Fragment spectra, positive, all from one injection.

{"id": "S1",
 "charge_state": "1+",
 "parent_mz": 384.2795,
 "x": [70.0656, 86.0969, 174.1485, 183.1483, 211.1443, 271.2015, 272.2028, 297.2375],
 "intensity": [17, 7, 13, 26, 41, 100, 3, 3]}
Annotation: By mass alone: 86.0969 C5H12N+, 70.0656 C4H8N+. Possible markers: 70.0656 (proline immonium). Retention time: 265 s.

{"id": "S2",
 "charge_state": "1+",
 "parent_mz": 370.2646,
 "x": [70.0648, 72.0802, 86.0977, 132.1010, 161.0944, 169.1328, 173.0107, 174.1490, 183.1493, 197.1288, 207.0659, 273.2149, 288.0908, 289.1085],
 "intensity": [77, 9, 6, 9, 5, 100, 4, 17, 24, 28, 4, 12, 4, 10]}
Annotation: By mass alone: 72.0802 C4H10N+, 70.0648 C4H8N+. Possible markers: 70.0648 (proline immonium). Retention time: 254 s.

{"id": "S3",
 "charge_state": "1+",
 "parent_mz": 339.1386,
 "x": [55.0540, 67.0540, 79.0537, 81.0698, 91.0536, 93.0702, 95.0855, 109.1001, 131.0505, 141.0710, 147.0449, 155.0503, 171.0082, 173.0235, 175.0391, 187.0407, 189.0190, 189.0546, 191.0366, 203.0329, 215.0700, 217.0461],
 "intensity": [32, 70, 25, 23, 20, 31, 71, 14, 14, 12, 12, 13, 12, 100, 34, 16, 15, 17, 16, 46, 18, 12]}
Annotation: Reads as metal adduct ion. Estimated probability 0.51. Retention time: 258 s.

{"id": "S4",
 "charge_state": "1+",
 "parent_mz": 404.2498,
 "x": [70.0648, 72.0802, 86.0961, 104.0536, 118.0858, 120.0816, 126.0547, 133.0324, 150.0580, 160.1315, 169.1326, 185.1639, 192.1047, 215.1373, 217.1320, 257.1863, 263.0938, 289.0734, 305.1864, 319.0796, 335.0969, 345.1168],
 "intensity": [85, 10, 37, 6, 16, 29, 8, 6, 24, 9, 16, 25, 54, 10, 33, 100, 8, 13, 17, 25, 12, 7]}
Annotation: By mass alone: 120.0816 C8H10N+, 118.0858 C5H12NO2+, 86.0961 C5H12N+, 72.0802 C4H10N+, 70.0648 C4H8N+. Possible markers: 120.0816 (phenylalanine immonium), 86.0961 (leucine or isoleucine immonium), 70.0648 (proline immonium). Retention time: 265 s.

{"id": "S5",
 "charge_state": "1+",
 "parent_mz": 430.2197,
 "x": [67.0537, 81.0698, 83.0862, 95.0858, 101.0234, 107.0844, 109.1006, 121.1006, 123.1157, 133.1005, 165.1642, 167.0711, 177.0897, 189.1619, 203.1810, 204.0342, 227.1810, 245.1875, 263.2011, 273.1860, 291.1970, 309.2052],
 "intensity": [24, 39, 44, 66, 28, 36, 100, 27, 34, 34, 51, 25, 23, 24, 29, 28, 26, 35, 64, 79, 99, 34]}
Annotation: By mass alone: 165.1642 C12H21+, 133.1005 C10H13+, 121.1006 C9H13+, 109.1006 C8H13+, 101.0234 C4H5O3+, 95.0858 C7H11+, 83.0862 C6H11+, 81.0698 C6H9+, 67.0537 C5H7+. Retention time: 300 s.

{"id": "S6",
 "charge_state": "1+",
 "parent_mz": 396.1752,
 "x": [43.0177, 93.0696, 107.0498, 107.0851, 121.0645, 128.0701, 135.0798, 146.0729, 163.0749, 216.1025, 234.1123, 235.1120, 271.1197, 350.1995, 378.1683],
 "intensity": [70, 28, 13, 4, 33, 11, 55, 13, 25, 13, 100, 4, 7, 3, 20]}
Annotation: Ranked ion formulas (unconfirmed): C18H26N3O7+, score 0.63. The first would be C18H25N3O7 as [M+H]+. If C18H26N3O7+: fragments: 235.1120 C17H15O+, 234.1123 C13H16NO3+, 216.1025 C13H14NO2+, 163.0749 C10H11O2+, 135.0798 C9H11O+, 128.0701 C6H10NO2+, 121.0645 C8H9O+, 107.0851 C8H11+, 107.0498 C7H7O+, 93.0696 C7H9+, 43.0177 C2H3O+. Retention time: 298 s.

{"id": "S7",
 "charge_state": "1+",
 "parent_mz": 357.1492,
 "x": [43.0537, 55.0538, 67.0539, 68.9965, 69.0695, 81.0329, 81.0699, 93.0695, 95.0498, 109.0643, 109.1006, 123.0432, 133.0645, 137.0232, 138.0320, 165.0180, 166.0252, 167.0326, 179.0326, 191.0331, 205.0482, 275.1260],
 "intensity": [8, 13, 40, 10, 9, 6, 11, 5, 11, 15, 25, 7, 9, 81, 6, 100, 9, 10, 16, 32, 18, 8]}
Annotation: By mass alone: 109.1006 C8H13+, 95.0498 C6H7O+, 93.0695 C7H9+, 81.0699 C6H9+, 69.0695 C5H9+, 67.0539 C5H7+, 55.0538 C4H7+, 43.0537 C3H7+. Retention time: 252 s.

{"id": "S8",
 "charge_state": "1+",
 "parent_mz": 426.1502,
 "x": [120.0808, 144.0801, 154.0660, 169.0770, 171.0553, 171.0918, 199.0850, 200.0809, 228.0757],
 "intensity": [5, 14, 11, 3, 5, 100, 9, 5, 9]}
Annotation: By mass alone: 144.0801 C10H10N+, 120.0808 C8H10N+. Retention time: 247 s.

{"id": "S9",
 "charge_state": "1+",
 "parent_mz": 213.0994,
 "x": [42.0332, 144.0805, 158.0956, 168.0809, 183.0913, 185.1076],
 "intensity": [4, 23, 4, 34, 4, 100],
 "annotation": ["", "C10H10N+ loss of C3H3NO", "C11H12N+ loss of C2HNO", "C12H10N+ loss of CH3NO", "C12H11N2+ loss of CH2O", "C12H13N2+ loss of CO"]}
Annotation: Likely formula C13H12N2O ([M+H]+, ion C13H13N2O+). Estimated probability 0.80. Retention time: 276 s.

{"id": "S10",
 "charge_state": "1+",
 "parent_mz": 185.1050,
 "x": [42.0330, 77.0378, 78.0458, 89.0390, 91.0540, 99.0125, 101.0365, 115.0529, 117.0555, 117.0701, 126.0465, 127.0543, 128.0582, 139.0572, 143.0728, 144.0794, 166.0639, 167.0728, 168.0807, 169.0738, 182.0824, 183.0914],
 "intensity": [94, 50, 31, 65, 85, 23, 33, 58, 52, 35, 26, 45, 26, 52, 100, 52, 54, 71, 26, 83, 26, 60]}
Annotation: By mass alone: 117.0701 C9H9+, 91.0540 C7H7+, 89.0390 C7H5+, 77.0378 C6H5+, 42.0330 C2H4N+. Possible markers: 91.0540 (benzyl or tropylium). Retention time: 281 s.

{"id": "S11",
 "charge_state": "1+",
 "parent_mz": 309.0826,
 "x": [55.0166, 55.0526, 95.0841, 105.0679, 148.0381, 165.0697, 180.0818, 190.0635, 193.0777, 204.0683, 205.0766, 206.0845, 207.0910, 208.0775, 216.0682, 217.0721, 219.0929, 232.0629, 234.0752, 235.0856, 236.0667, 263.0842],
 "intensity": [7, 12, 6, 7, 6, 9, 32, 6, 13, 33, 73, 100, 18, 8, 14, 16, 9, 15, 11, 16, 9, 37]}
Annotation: Reads as calcium adduct ion (CaC14H21O3S+). Estimated probability 0.69. Retention time: 261 s.

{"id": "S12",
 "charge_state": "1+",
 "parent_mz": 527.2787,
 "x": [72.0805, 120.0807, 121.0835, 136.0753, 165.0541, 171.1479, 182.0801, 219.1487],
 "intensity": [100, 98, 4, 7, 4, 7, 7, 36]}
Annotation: By mass alone: 120.0807 C8H10N+, 72.0805 C4H10N+. Possible markers: 120.0807 (phenylalanine immonium). Retention time: 251 s.

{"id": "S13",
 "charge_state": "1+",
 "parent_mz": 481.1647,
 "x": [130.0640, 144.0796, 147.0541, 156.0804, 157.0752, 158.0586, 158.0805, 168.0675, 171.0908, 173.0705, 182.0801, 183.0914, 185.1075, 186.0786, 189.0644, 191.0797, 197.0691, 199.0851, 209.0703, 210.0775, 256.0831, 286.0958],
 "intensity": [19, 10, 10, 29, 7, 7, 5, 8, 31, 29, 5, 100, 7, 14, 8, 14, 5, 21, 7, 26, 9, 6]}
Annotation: By mass alone: 171.0908 C11H11N2+, 157.0752 C10H9N2+, 156.0804 C11H10N+. Ranked ion formulas (unconfirmed): C18H29N2O13+, score 0.22. Retention time: 273 s.

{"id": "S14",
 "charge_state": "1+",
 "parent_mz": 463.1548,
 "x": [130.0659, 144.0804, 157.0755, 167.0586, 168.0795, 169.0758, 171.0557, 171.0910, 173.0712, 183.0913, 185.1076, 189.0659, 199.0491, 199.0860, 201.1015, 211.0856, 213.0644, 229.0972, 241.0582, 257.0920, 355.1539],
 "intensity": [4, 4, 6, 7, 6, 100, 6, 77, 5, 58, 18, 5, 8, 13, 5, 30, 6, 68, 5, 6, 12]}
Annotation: By mass alone: 171.0910 C11H11N2+, 157.0755 C10H9N2+. Retention time: 284 s.

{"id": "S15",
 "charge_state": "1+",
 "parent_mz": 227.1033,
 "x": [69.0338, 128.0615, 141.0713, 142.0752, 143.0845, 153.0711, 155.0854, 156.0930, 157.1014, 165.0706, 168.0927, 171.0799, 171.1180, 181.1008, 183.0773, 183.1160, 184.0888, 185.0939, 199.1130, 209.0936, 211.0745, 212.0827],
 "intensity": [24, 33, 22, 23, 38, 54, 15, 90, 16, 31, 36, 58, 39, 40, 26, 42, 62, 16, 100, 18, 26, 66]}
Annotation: Precursor loses H2O to 209.0936. By mass alone: 157.1014 C12H13+, 155.0854 C12H11+, 69.0338 C4H5O+. Retention time: 300 s.

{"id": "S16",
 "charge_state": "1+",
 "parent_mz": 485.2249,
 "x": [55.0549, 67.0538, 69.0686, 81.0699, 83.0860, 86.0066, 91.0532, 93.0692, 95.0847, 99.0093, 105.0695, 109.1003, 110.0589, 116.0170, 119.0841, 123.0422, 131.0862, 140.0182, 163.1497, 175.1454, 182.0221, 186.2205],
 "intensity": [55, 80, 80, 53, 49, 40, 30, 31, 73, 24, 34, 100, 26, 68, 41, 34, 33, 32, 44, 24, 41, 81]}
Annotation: By mass alone: 131.0862 C10H11+, 109.1003 C8H13+, 105.0695 C8H9+, 95.0847 C7H11+, 93.0692 C7H9+, 83.0860 C6H11+, 81.0699 C6H9+, 67.0538 C5H7+, 55.0549 C4H7+. Retention time: 304 s.

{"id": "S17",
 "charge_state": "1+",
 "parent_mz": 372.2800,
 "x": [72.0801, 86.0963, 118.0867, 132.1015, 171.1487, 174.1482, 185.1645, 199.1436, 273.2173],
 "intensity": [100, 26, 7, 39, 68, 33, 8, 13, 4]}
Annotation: By mass alone: 118.0867 C5H12NO2+, 86.0963 C5H12N+, 72.0801 C4H10N+. Possible markers: 86.0963 (leucine or isoleucine immonium). Retention time: 262 s.

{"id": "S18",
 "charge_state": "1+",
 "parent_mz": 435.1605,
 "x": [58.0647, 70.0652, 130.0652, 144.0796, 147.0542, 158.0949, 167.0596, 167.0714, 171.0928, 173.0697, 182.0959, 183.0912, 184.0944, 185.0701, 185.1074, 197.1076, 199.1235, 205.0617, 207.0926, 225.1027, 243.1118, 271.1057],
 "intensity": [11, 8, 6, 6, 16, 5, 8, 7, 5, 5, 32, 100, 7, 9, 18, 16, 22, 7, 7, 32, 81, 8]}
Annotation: By mass alone: 130.0652 C9H8N+, 70.0652 C4H8N+, 58.0647 C3H8N+. Ranked ion formulas (unconfirmed): C17H27N2O11+, score 0.40. Retention time: 250 s.

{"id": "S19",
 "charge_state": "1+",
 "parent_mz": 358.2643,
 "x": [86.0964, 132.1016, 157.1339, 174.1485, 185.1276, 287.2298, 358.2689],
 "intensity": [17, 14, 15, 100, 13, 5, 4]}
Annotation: By mass alone: 157.1339 C8H17N2O+, 86.0964 C5H12N+. Possible markers: 86.0964 (leucine or isoleucine immonium). Retention time: 262 s.

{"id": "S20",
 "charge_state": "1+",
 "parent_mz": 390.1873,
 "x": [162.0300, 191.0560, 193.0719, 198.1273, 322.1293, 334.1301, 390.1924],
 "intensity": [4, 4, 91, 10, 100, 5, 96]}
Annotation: Ranked ion formulas (unconfirmed): C21H28NO6+, score 0.15. Retention time: 290 s.

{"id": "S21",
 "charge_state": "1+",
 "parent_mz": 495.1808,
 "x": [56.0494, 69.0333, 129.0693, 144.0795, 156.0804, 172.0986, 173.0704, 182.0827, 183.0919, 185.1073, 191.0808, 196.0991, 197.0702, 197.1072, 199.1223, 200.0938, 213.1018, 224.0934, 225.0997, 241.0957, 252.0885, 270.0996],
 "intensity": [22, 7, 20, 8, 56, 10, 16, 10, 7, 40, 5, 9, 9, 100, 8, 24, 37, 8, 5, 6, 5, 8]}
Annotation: By mass alone: 156.0804 C11H10N+, 129.0693 C10H9+, 56.0494 C3H6N+. Ranked ion formulas (unconfirmed): C19H31N2O13+, score 0.19. Retention time: 294 s.

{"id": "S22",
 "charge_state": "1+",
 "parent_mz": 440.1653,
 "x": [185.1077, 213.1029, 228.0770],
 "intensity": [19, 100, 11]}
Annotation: Ranked ion formulas (unconfirmed): C19H26N3O9+, score 0.26. Retention time: 277 s.

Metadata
Organism: Penicillium atrosanguineum
Instrument: 6545 Q-TOF LC/MS
Preparation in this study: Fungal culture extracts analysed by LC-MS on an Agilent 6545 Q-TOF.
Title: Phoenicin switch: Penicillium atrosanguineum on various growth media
